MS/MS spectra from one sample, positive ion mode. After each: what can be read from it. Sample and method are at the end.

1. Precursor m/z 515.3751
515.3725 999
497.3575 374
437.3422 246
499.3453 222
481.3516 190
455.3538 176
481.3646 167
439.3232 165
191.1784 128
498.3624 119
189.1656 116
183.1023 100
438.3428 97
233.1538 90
Ion formula probably C32H51O5+. Elutes at 10.3 min.

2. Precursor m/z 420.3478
359.2932 999 C24H39O2+ (C2H7NO lost)
403.3185 289 C26H43O3+ (NH3 lost)
195.1375 213 C12H19O2+
385.3074 163
360.2978 145
420.3434 113 C26H46NO3+ precursor
207.1379 104 C13H19O2+
325.2516 83 C23H33O+ (C3H13NO2 lost)
402.3023 80
231.2113 67 C17H27+ (C9H19NO3 lost)
109.0996 62
177.1640 62 C13H21+
386.3127 58
191.1790 58
Ion formula probably C26H46NO3+. (p = 0.88). Elutes at 10.3 min.

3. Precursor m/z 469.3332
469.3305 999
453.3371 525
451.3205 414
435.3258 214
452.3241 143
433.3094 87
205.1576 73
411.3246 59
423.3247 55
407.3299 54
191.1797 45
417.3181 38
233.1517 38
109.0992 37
The ion is C30H45O4+. Elutes at 10.3 min.

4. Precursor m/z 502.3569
485.3260 999 C30H45O5+ (NH3 lost)
467.3149 500 C30H43O4+ (H2O + NH3 lost)
502.3532 431 C30H48NO5+ precursor
486.3280 161
468.3197 81
449.3021 67
439.3191 67 C29H43O3+ (CH5NO2 lost)
484.3405 59 C30H46NO4+ (H2O lost)
191.1788 57
425.3396 53 C29H45O2+ (CH3NO3 lost)
189.1629 46
457.3282 41
441.3366 41 C29H45O3+ (CH3NO2 lost)
223.1663 40
Likely formula C30H44O5 ([M+NH4]+, ion C30H48NO5+). (p = 0.81). Elutes at 10.3 min.

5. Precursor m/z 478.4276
443.3885 999 C30H51O2+ (H2O + NH3 lost)
425.3773 869 C30H49O+ (2 H2O + NH3 lost)
478.4247 416 C30H56NO3+ precursor
247.2061 233 C17H27O+
191.1792 225
444.3914 193
426.3807 171
461.3593 110
203.1794 109
205.1950 109 C15H25+
259.2056 92 C18H27O+
460.4153 82 C30H54NO2+ (H2O lost)
229.1953 81 C17H25+
217.1944 78 C16H25+
Tentatively Cabraleadiol, CC(C)(O)C1CCC(C)(C2CCC3(C)C2CCC2C4(C)CCC(O)C(C)(C)C4CCC23C)O1 or a related isomer (C30H52O3, [M+NH4]+). (p = 0.51). Elutes at 10.3 min.
Ranked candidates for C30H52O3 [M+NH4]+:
  0.14 Cabraleadiol, CC(C)(O)C1CCC(C)(C2CCC3(C)C2CCC2C4(C)CCC(O)C(C)(C)C4CCC23C)O1
  0.04 C=C(CCC(O)C(C)(C)O)C1CCC2(C)C1CCC1C3(C)CCC(O)C(C)(C)C3CCC12C
  0.03 Protopanaxadiol, CC(C)=CCCC(C)(O)C1CCC2(C)C1C(O)CC1C3(C)CCC(O)C(C)(C)C3CCC12C
  0.79 other

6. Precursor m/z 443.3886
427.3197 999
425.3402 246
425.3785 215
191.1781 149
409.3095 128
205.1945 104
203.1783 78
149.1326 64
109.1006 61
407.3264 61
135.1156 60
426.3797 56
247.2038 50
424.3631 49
Ion formula probably C30H51O2+. Much of the strong signal is not assigned to this ion. Elutes at 10.4 min.

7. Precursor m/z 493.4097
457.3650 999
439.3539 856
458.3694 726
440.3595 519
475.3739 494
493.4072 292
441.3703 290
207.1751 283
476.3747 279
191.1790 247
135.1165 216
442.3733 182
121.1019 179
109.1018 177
Ion formula probably C30H54NO4+. What was isolated is the M+1 isotope of that ion. Elutes at 10.4 min.

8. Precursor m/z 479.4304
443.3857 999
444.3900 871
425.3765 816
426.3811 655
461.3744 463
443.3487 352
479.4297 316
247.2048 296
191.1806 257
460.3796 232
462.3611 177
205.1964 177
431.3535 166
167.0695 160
Mass differences fit H2O + NH3 to 444.3900. Elutes at 10.4 min.

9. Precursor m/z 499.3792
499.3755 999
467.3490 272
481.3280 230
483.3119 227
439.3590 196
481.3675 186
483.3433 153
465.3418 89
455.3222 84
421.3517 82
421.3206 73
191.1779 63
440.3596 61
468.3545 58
Ion formula probably C32H51O4+. Elutes at 10.4 min.

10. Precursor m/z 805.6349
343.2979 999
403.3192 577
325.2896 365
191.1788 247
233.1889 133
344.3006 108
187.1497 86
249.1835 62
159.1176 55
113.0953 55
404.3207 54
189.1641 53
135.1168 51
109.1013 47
The ion at 403.3192 would be the monomer if this is a proton-bound dimer. Low-mass fragments fit 159.1176 C12H15+. Elutes at 10.5 min.

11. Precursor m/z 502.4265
485.3260 999
403.3218 970 C26H43O3+ (C6H13N lost)
191.1796 629
467.3190 540
343.2988 478 C24H39O+ (C8H17NO2 lost)
467.3854 441
502.4264 359 C32H56NO3+ precursor
407.3690 310 C30H47+ (C2H9NO3 lost)
299.2722 302 C22H35+
217.1956 285 C16H25+
441.3726 260 C30H49O2+ (C2H7NO lost)
325.2892 239 C24H37+ (C8H19NO3 lost)
109.1007 237 C8H13+
233.1523 220 C15H21O2+
Ion formula probably C32H56NO3+. Another ion of the same compound would help confirm this. (p = 0.84). Elutes at 10.5 min.

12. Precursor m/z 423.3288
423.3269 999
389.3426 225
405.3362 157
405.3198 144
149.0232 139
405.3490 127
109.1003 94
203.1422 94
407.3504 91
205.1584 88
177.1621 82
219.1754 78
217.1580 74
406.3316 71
Ion formula probably C29H43O2+. May be an in-source fragment. Elutes at 10.6 min.

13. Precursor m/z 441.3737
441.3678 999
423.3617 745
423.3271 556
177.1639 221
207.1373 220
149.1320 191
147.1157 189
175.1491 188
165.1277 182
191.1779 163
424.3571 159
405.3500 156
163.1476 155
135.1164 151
Mass differences fit H2O to 423.3617, 2 H2O to 405.3500. Low-mass fragments fit 165.1277 C11H17O+. Elutes at 10.6 min.

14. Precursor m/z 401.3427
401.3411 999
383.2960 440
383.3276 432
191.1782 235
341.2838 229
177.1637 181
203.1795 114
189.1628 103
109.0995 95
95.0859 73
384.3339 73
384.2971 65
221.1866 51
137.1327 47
The ion is C27H45O2+. Elutes at 10.6 min.

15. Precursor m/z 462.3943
427.3551 999 C29H47O2+ (H2O + NH3 lost)
207.1739 894 C14H23O+
445.3651 548 C29H49O3+ (NH3 lost)
409.3466 451 C29H45O+ (2 H2O + NH3 lost)
444.3560 248
189.1640 241
428.3597 194
187.1478 147 C14H19+
219.1743 115 C15H23O+
191.1808 112
201.1629 101 C15H21+
446.3611 100 C28H48NO3+ (CH4 lost)
410.3472 95
443.3546 95
Likely formula C29H48O3 ([M+NH4]+, ion C29H52NO3+). (p = 0.84). Elutes at 10.6 min.

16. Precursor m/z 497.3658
497.3619 999 C32H49O4+ precursor
437.3427 121 C30H45O2+ (C2H4O2 lost)
479.3470 65
437.3002 41
455.3525 34 C30H47O3+ (C2H2O lost)
135.1166 31
481.3300 29 C31H45O4+ (CH4 lost)
481.3533 28
480.3578 28 C32H48O3+•
438.3444 27
419.3303 25 C30H43O+ (C2H6O3 lost)
191.1795 23
201.1606 23
229.1600 21 C16H21O+
Ion formula probably C32H49O4+. (p = 0.81). Elutes at 10.7 min.

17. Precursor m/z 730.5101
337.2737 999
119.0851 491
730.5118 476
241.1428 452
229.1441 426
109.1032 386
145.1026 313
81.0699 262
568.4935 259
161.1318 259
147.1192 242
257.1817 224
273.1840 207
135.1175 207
Low-mass fragments fit 119.0851 C9H11+, 81.0699 C6H9+. Elutes at 10.7 min.

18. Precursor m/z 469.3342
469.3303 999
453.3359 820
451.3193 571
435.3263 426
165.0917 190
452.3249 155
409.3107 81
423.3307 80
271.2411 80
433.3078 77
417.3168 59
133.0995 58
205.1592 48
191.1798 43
The ion is C30H45O4+. Elutes at 10.7 min.

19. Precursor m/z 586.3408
311.1637 999 C20H23O3+
293.1529 704 C20H21O2+
265.1588 360 C19H21O+
411.2162 292 C25H31O5+ (C8H17NO3 lost)
393.2025 246
83.0490 240 C5H7O+
511.2677 225 C30H39O7+ (C3H9NO lost)
275.1379 214
283.1691 202 C19H23O2+
227.1050 199
201.0905 109 C13H13O2+
247.1456 91
294.1572 86
237.1626 84 C18H21+
Ion formula probably C33H48NO8+. (p = 0.57). Elutes at 10.7 min.

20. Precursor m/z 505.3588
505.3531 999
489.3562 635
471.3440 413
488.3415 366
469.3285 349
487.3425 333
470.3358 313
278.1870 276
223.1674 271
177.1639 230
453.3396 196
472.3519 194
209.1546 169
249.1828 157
Unknown. Elutes at 10.7 min.

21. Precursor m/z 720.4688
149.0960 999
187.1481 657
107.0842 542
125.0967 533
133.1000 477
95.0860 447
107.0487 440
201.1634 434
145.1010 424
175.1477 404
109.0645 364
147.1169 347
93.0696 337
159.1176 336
Low-mass fragments fit 159.1176 C12H15+, 147.1169 C11H15+, 145.1010 C11H13+, 125.0967 C8H13O+, 95.0860 C7H11+, 93.0696 C7H9+. Elutes at 10.7 min.

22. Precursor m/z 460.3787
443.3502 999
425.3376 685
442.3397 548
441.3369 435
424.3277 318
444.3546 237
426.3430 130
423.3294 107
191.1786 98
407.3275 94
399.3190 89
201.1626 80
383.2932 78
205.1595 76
Ion formula probably C29H50NO3+. A better scan would help confirm this. Elutes at 10.7 min.

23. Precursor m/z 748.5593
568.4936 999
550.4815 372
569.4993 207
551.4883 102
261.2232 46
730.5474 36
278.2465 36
Mass differences fit C6H12O6 to 568.4936. Ranked ion formulas (unconfirmed): C40H78NO11+ (score 0.77, explains 92%). Top candidate: [M+H]+ of C40H77NO11. Assuming C40H78NO11+: main product ions: 568.4936 C34H66NO5+, 550.4815 C34H64NO4+. Elutes at 10.7 min.

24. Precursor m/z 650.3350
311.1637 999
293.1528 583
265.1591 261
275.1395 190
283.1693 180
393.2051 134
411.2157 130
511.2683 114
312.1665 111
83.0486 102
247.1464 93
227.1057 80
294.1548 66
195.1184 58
Ranked ion formulas (unconfirmed): C30H53NO12P+ (score 0.19, explains 97%). Elutes at 10.8 min.

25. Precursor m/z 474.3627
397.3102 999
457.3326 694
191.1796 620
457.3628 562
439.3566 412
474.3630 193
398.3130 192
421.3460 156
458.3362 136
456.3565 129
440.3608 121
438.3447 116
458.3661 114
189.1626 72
Mass differences fit NH3 to 457.3326. Elutes at 10.8 min.

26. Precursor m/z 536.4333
407.3667 999 C30H47+ (C2H11NO5 lost)
191.1793 939
467.3875 824
217.1939 815 C16H25+
109.1010 704 C8H13+
403.3189 411 C26H43O3+ (C6H15NO2 lost)
189.1633 403
343.3001 358 C24H39O+ (C8H19NO4 lost)
135.1152 285
249.1828 285
299.2723 244 C22H35+
203.1789 236
187.1482 236 C14H19+
325.2870 233
Tentatively Aglaiabbreviatin F, CC(=O)OC1CCC2(C)C(CCC3(C)C2CCC2C(C(C)(O)CC=CC(C)(C)OO)CCC23C)C1(C)C or a related isomer (C32H54O5, [M+NH4]+). Likely class: Prenol lipids. (p = 0.51). Elutes at 10.8 min.
Ranked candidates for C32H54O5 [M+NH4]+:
  0.33 Aglaiabbreviatin F, CC(=O)OC1CCC2(C)C(CCC3(C)C2CCC2C(C(C)(O)CC=CC(C)(C)OO)CCC23C)C1(C)C
  0.67 other

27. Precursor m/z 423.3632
423.3611 999 C30H47O+ precursor
127.1120 737 C8H15O+
109.1011 251 C8H13+
203.1789 235
217.1957 199 C16H25+
205.1588 190 C14H21O+
128.1156 157
149.0215 99
405.3506 89 C30H45+ (H2O lost)
191.1794 87
405.3156 83
205.1919 79
219.1734 77 C15H23O+
161.1315 75
Ion formula probably C30H47O+. Another ion of the same compound would help confirm this. (p = 0.86). Elutes at 10.9 min.

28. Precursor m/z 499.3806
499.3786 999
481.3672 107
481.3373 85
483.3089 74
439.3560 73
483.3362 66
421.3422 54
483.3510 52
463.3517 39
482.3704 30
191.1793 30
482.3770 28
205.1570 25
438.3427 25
The ion is C32H51O4+. Elutes at 10.9 min.

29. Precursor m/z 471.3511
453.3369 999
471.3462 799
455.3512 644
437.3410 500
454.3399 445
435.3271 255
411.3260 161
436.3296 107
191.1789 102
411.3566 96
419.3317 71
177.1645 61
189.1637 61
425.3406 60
Likely formula C30H46O4 ([M+H]+, ion C30H47O4+). Elutes at 10.9 min.

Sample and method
Source given for the study: eudicotyledons
MS platform: Maxis II q-TOF
Preparation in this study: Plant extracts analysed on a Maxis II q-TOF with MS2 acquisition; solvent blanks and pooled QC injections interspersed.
Title: Various plant parts
Keywords: Euphorbia, LC-MS
